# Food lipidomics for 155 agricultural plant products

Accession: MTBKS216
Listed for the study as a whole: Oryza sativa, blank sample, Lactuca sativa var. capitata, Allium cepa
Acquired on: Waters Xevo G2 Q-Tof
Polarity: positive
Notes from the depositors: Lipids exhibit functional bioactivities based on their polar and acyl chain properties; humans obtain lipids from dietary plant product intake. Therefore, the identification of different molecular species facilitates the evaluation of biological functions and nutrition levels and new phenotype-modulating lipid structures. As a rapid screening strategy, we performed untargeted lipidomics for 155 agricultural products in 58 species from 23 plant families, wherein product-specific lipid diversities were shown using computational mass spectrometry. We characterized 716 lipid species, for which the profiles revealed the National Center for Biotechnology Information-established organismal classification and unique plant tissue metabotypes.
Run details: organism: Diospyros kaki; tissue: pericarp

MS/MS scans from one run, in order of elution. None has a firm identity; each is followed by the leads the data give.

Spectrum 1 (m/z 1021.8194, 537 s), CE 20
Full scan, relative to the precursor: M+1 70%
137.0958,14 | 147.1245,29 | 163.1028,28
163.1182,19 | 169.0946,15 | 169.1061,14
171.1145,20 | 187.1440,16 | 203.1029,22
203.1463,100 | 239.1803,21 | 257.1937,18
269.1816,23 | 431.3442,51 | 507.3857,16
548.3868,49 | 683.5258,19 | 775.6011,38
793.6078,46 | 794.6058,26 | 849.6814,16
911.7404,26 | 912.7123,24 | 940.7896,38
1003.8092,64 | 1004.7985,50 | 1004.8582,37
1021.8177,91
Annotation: Losses from the precursor: NH3 to 1004.7985, H2O to 1003.8092. Small ions: 147.1245 C5H15N4O+. No confident formula. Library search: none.

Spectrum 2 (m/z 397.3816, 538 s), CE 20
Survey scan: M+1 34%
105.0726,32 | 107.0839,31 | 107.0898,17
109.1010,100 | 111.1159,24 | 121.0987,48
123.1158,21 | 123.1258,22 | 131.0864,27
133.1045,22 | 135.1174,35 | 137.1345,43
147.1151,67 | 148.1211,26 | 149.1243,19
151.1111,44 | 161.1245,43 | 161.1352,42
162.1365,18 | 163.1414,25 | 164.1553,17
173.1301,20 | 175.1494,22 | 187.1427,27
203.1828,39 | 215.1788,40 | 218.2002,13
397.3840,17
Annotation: The ion is C29H49+. Possibly formed in the source. Much of the strong signal is not assigned to this ion.

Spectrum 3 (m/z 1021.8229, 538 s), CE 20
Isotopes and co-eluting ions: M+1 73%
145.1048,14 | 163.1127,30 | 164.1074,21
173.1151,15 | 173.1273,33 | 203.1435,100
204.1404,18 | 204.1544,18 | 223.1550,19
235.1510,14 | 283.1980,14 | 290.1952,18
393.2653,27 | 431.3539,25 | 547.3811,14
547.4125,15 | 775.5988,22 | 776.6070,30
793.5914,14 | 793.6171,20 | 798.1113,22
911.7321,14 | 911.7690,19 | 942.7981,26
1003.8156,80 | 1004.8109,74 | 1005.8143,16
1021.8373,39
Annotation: Best ion formula, uncertain: C68H109O6+.
Chance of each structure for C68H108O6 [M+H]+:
  CCCCCCCCCCCCCC(=O)OC1CC(C)(C)C2(C=CC(C)=CC=CC(C)=CC=CC=C(C)C=CC=C(C)C=CC34OC3(C)CC(OC(=O)CCCCCCCCCCCCC)CC4(C)C)OC2(C)C1 0.31
  CCCCCCCCCCCCCC(=O)OC1CC(C)(C)C2=CC(C(C)=CC=CC(C)=CC=CC=C(C)C=CC=C(C)C=CC34OC3(C)CC(OC(=O)CCCCCCCCCCCCC)CC4(C)C)OC2(C)C1 0.04
  CCCCCCCCCCCCCCCC(=O)OC1CC(C)(C)C2=CC(C(C)=CC=CC(C)=CC=CC=C(C)C=CC=C(C)C3C=C4C(C)(C)CC(OC(=O)CCCCCCCCCCC)CC4(C)O3)OC2(C)C1 0.03
  not listed 0.62
Annotated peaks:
  1003.8156 = C68H107O5+ (loss of H2O)
  911.7690 = C65H99O2+
  793.6171 = C54H81O4+
  775.5988 = C54H79O3+
  431.3539 = C28H47O3+
  393.2653 = C23H37O5+
  223.1550 = C10H23O5+
  203.1435 = C14H19O+
  163.1127 = C11H15O+

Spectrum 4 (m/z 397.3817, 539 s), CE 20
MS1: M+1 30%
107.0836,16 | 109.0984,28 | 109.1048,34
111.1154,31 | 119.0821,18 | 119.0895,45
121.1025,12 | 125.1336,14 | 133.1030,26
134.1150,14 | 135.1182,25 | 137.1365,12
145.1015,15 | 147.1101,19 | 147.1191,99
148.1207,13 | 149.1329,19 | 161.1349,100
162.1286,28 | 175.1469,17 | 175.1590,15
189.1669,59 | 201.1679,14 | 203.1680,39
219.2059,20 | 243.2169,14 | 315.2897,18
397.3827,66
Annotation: Best ion formula, uncertain: C29H49+. A better scan would help confirm this. Much of the strong signal is not assigned to this ion.

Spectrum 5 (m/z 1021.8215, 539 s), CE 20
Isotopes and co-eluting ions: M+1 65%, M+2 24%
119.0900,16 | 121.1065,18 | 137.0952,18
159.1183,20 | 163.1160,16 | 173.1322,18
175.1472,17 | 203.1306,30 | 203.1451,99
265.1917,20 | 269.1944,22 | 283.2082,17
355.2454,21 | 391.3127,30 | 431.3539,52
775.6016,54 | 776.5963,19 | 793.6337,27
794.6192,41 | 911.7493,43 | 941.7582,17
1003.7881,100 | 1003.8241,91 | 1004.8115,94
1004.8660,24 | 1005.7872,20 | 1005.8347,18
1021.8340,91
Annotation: Best ion formula, uncertain: C68H109O6+.
Chance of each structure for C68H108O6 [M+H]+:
  CCCCCCCCCCCCCC(=O)OC1CC(C)(C)C2(C=CC(C)=CC=CC(C)=CC=CC=C(C)C=CC=C(C)C=CC34OC3(C)CC(OC(=O)CCCCCCCCCCCCC)CC4(C)C)OC2(C)C1 0.21
  CCCCCCCCCCCCCCCC(=O)OC1CC(C)(C)C2=CC(C(C)=CC=CC(C)=CC=CC=C(C)C=CC=C(C)C3C=C4C(C)(C)CC(OC(=O)CCCCCCCCCCC)CC4(C)O3)OC2(C)C1 0.04
  not listed 0.75
Annotated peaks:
  1021.8340 = precursor
  1005.7872 = C67H105O6+ (loss of CH4)
  941.7582 = C62H101O6+ (loss of C6H8)
  911.7493 = C61H99O5+
  793.6337 = C51H85O6+
  775.6016 = C54H79O3+
  431.3539 = C28H47O3+
  283.2082 = C20H27O+
  203.1451 = C14H19O+
  175.1472 = C13H19+
  173.1322 = C13H17+
  159.1183 = C12H15+
  137.0952 = C9H13O+

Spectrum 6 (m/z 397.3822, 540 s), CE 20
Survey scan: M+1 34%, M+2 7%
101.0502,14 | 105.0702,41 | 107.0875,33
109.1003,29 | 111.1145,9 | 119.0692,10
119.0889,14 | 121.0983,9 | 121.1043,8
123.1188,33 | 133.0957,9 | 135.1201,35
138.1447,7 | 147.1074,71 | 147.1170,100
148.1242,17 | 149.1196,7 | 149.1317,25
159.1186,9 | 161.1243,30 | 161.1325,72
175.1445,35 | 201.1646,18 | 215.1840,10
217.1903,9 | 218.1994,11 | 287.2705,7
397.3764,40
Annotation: Best ion formula, uncertain: C29H49+. Possibly formed in the source.
Annotated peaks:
  287.2705 = C21H35+
  201.1646 = C15H21+
  161.1325 = C12H17+
  159.1186 = C12H15+
  149.1317 = C11H17+
  147.1170 = C11H15+
  109.1003 = C8H13+
  105.0702 = C8H9+

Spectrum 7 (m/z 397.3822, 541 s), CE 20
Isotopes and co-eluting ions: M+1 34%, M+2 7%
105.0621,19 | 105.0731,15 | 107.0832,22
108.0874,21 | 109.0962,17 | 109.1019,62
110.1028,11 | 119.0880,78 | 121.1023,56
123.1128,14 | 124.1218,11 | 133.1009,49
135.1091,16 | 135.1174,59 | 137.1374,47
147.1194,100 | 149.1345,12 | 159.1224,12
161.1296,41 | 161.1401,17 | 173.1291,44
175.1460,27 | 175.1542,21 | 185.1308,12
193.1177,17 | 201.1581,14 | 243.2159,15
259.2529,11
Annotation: Best ion formula, uncertain: C29H49+. Possibly formed in the source. Much of the strong signal is not assigned to this ion.

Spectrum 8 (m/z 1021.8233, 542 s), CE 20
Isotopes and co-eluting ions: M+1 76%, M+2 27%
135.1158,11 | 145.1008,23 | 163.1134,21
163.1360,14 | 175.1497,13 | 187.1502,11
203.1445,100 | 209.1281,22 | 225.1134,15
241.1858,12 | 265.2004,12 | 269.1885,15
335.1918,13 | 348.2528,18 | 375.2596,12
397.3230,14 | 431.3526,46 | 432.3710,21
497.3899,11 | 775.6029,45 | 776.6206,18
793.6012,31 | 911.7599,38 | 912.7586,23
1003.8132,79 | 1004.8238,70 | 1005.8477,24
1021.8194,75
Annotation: Best ion formula, uncertain: C68H109O6+.
Chance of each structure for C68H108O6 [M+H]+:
  CCCCCCCCCCCCCC(=O)OC1CC(C)(C)C2(C=CC(C)=CC=CC(C)=CC=CC=C(C)C=CC=C(C)C=CC34OC3(C)CC(OC(=O)CCCCCCCCCCCCC)CC4(C)C)OC2(C)C1 0.14
  not listed 0.86
Annotated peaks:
  1021.8194 = precursor
  1003.8132 = C68H107O5+ (loss of H2O)
  911.7599 = C65H99O2+
  775.6029 = C54H79O3+
  431.3526 = C28H47O3+
  269.1885 = C19H25O+
  265.2004 = C13H29O5+
  225.1134 = C12H17O4+
  203.1445 = C14H19O+
  187.1502 = C14H19+
  175.1497 = C13H19+
  163.1134 = C11H15O+
  145.1008 = C11H13+
  135.1158 = C10H15+
